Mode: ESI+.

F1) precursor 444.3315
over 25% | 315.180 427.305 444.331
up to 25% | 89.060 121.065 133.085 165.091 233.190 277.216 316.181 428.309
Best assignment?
[M+NH4]+ of C24H42O6, probably CC(C)(C)CC(C)(C)c1ccc(OCCOCCOCCOCCOCCO)cc1. Class: Benzene and substituted derivatives. Estimated probability 0.75. Elutes at 13.7 min.
Ranked candidates for C24H42O6 [M+NH4]+: CC(C)(C)CC(C)(C)c1ccc(OCCOCCOCCOCCOCCO)cc1, p=0.75 | CCCCCC(C)(C)c1ccc(OCCOCCOCCOCCOCCO)cc1, p=0.05 | none of these, p=0.20
Annotated peaks: 121.065 C8H9O+ | 165.091 C10H13O2+ | 315.180 C16H27O6+ | 427.305 C24H43O6+ loss of NH3

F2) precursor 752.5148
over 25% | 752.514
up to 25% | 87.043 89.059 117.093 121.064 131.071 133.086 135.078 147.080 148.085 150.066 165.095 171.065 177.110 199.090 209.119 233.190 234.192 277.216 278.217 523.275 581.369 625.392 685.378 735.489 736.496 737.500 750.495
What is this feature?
Likely formula C38H70O13 ([M+NH4]+, ion C38H74NO13+). Estimated probability 0.87. Elutes at 13.7 min.
Ranked candidates for C38H70O13 [M+NH4]+: CC(C)(C)CC(C)(C)c1ccc(OCCOCCOCCOCCOCCOCCOCCOCCOCCOCCOCCOCCO)cc1, p=0.51 | CCCCCCCCc1ccc(OCCOCCOCCOCCOCCOCCOCCOCCOCCOCCOCCOCCO)cc1, p=0.15 | none of these, p=0.34
Annotated peaks: 87.043 C4H7O2+ | 89.059 C4H9O2+ | 121.064 C8H9O+ | 131.071 C6H11O3+ | 133.086 C6H13O3+ | 147.080 C10H11O+ | 171.065 C8H11O4+ | 177.110 C8H17O4+ | 277.216 C18H29O2+ | 523.275 C24H43O12+ | 735.489 C38H71O13+ loss of NH3 | 752.514 C38H74NO13+ precursor

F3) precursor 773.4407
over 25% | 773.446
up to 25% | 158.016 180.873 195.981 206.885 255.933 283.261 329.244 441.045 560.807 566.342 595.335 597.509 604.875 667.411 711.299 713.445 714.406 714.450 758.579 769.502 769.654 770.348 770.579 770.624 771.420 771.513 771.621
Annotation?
Best ion formula, uncertain: C41H66NaO12+. This scan alone may not settle the call. Elutes at 13.8 min.

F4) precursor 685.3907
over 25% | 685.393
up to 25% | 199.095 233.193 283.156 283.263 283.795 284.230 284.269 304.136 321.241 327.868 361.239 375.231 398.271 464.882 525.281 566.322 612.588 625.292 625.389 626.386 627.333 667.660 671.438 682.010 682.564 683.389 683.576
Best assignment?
The ion is C34H62KO11+. This ion alone may not settle the call. Elutes at 13.8 min.

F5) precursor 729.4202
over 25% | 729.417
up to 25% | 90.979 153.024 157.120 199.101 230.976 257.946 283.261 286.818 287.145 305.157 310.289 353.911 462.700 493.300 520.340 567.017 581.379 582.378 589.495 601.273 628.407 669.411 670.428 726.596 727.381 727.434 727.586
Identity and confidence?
The ion is C36H66KO12+. This ion alone may not settle the call. Elutes at 13.8 min.

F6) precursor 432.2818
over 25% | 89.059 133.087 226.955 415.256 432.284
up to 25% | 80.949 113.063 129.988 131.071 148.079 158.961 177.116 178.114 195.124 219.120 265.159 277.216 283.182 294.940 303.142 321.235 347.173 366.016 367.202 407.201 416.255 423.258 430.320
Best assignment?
Tentatively Nonaethylene glycol, OCCOCCOCCOCCOCCOCCOCCOCCOCCO (C18H38O10, [M+NH4]+). This scan alone may not settle the call. Estimated probability 0.69. Elutes at 13.8 min.
Ranked candidates for C18H38O10 [M+NH4]+: Nonaethylene glycol, OCCOCCOCCOCCOCCOCCOCCOCCOCCO, p=0.69 | none of these, p=0.31
Annotated peaks: 89.059 C4H9O2+ | 131.071 C6H11O3+ | 133.087 C6H13O3+ | 195.124 C8H19O5+ | 219.120 C10H19O5+ | 415.256 C18H39O10+ loss of NH3

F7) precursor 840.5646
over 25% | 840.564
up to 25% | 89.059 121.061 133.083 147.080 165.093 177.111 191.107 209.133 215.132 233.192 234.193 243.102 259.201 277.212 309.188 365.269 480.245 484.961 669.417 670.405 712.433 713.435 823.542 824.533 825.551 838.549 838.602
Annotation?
The ion is C42H82NO15+. This scan alone may not settle the call. Elutes at 13.8 min.

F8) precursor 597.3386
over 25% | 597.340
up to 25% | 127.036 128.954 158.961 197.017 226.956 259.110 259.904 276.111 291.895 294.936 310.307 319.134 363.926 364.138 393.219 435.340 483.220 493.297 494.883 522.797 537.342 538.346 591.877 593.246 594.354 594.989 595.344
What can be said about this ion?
The ion is C30H54KO9+. This ion alone may not settle the call. Elutes at 13.8 min.

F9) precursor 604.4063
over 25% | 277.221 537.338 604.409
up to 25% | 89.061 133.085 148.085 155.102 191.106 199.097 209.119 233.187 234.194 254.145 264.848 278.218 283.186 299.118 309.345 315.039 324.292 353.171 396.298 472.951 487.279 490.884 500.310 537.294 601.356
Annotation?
Best ion formula, uncertain: C28H62NO10S+. The call may need more than this one scan. Elutes at 13.9 min.

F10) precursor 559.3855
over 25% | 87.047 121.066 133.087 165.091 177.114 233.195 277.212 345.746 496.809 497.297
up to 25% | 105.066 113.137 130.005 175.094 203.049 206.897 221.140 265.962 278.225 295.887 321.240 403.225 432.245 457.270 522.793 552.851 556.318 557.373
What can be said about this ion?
The ion is C30H55O9+. This ion alone may not settle the call. Much of the strong signal is not assigned to this ion. Elutes at 13.9 min.

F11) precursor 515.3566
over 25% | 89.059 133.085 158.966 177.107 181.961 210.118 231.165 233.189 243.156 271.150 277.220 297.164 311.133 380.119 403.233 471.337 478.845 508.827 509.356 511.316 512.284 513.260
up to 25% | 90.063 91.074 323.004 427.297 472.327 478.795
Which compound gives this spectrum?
Best ion formula, uncertain: C28H51O8+. Much of the strong signal is not assigned to this ion. Elutes at 13.9 min.

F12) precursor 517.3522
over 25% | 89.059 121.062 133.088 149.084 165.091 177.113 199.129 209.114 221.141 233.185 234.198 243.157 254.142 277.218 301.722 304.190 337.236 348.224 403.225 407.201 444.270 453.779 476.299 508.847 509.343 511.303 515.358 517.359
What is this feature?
Best ion formula, uncertain: C28H51O8+. What was isolated is the M+2 isotope of that ion. Elutes at 13.9 min.

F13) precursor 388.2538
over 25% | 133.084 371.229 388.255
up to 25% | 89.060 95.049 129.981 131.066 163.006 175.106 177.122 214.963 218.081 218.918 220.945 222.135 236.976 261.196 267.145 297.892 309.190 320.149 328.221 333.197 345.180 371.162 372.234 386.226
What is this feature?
[M+NH4]+ of C16H34O9, probably Octaethylene glycol, OCCOCCOCCOCCOCCOCCOCCOCCO. This scan alone may not settle the call. Estimated probability 0.77. Elutes at 14.0 min.
Ranked candidates for C16H34O9 [M+NH4]+: Octaethylene glycol, OCCOCCOCCOCCOCCOCCOCCOCCO, p=0.77 | none of these, p=0.23
Annotated peaks: 89.060 C4H9O2+ | 95.049 C6H7O+ | 133.084 C6H13O3+ | 309.190 C14H29O7+ loss of C2H9NO2 | 371.229 C16H35O9+ loss of NH3 | 388.255 C16H38NO9+ precursor

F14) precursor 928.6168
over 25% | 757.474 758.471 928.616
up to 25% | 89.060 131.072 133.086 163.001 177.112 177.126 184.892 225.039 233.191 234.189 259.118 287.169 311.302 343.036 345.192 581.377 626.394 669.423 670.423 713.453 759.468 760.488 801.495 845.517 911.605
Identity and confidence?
By mass alone: 89.060 C4H9O2+. Elutes at 14.0 min.

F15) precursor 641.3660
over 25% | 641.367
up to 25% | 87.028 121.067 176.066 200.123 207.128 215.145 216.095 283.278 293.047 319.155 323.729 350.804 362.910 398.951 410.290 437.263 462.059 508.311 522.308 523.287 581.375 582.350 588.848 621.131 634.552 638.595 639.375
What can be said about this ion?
The ion is C32H58KO10+. This ion alone may not settle the call. Elutes at 14.0 min.

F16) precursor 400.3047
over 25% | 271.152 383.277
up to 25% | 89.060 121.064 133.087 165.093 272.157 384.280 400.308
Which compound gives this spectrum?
Tentatively Triton X-45(n=4), CC(C)(C)CC(C)(C)c1ccc(OCCOCCOCCOCCO)cc1 (C22H38O5, [M+NH4]+). Class: Benzene and substituted derivatives. Estimated probability 0.67. Elutes at 14.0 min.
Ranked candidates for C22H38O5 [M+NH4]+: Triton X-45(n=4), CC(C)(C)CC(C)(C)c1ccc(OCCOCCOCCOCCO)cc1, p=0.67 | CCCCCC(C)(C)c1ccc(OCCOCCOCCOCCO)cc1, p=0.03 | none of these, p=0.30
Annotated peaks: 121.064 C8H9O+ | 271.152 C14H23O5+ | 383.277 C22H39O5+ loss of NH3 | 400.308 C22H42NO5+ precursor

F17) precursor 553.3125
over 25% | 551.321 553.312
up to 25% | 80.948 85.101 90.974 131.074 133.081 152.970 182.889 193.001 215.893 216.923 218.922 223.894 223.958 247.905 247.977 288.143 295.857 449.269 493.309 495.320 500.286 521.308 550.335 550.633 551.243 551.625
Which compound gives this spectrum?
Best ion formula, uncertain: C28H50KO8+. This ion alone may not settle the call. Elutes at 14.0 min.

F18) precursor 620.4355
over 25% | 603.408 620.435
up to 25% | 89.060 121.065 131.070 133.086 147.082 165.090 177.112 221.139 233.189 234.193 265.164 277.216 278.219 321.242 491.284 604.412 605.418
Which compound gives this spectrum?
Tentatively Igepal CA, CC(C)(C)CC(C)(C)c1ccc(OCCOCCOCCOCCOCCOCCOCCOCCOCCO)cc1 (C32H58O10, [M+NH4]+). Class: Benzene and substituted derivatives. Estimated probability 0.60. Elutes at 14.1 min.
Ranked candidates for C32H58O10 [M+NH4]+: Igepal CA, CC(C)(C)CC(C)(C)c1ccc(OCCOCCOCCOCCOCCOCCOCCOCCOCCO)cc1, p=0.60 | CCCCCCCCc1ccc(OCCOCCOCCOCCOCCOCCOCCOCCOCCO)cc1, p=0.13 | none of these, p=0.27
Annotated peaks: 89.060 C4H9O2+ | 121.065 C8H9O+ | 131.070 C6H11O3+ | 133.086 C6H13O3+ | 165.090 C10H13O2+ | 177.112 C8H17O4+ | 221.139 C10H21O5+ | 265.164 C12H25O6+ | 277.216 C18H29O2+ | 321.242 C20H33O3+ | 491.284 C24H43O10+ | 603.408 C32H59O10+ loss of NH3 | 620.435 C32H62NO10+ precursor

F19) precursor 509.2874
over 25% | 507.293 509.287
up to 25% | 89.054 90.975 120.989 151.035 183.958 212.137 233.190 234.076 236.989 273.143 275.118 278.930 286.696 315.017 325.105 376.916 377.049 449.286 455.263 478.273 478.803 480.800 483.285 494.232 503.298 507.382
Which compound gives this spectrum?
The ion is C26H46KO7+. This ion alone may not settle the call. Elutes at 14.1 min.

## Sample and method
Organism: Citrus sinensis
Instrument: maXis 4G
Study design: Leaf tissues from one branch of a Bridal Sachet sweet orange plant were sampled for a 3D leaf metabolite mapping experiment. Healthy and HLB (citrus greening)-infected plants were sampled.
Sample: material: leaf; extract: ethanol (100%)
Study: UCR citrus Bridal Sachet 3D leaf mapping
